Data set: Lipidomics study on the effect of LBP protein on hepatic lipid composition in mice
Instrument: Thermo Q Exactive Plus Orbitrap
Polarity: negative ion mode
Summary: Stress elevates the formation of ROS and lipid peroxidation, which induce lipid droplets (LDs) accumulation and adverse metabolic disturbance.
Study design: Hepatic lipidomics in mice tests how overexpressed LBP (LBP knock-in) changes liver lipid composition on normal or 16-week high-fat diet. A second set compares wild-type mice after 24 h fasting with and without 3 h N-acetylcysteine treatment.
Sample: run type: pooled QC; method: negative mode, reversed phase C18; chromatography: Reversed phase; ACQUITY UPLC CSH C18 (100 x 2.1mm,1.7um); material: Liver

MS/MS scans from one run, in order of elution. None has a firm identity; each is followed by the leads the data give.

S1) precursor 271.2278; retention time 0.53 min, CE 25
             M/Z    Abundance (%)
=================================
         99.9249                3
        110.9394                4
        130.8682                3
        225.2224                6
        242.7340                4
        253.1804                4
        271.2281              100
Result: Best ion formula, uncertain: C16H31O3-.

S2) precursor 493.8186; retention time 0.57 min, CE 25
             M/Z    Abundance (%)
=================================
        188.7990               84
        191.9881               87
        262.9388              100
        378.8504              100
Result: Likely inorganic or metal-containing ion.

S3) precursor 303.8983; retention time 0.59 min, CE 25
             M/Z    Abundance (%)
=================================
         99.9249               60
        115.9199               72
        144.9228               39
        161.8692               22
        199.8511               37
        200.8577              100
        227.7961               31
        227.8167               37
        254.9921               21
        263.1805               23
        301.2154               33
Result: Likely inorganic or metal-containing ion.

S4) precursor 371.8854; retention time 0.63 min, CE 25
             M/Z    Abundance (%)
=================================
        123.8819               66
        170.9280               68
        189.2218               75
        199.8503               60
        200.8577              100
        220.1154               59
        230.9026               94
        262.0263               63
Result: Likely inorganic or metal-containing ion.

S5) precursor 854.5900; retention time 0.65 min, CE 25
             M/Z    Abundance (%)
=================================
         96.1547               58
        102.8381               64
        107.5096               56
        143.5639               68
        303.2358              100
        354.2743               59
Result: The ion is C47H85NO10P-. A better scan would help confirm this. Some main peaks are unassigned, so the spectrum may be mixed.

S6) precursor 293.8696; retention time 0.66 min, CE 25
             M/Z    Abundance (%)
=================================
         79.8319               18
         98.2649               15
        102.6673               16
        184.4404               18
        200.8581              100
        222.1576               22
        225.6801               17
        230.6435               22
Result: Likely inorganic or metal-containing ion. A better scan would help confirm this.

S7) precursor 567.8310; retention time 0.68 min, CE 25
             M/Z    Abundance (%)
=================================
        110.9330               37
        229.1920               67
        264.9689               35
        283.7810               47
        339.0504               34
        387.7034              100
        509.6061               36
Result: Likely inorganic or metal-containing ion.

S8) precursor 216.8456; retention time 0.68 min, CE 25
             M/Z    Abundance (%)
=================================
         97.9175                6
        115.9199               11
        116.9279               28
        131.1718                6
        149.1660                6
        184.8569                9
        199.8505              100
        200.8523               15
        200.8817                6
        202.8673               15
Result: Likely inorganic or metal-containing ion. The spectrum may be mixed.
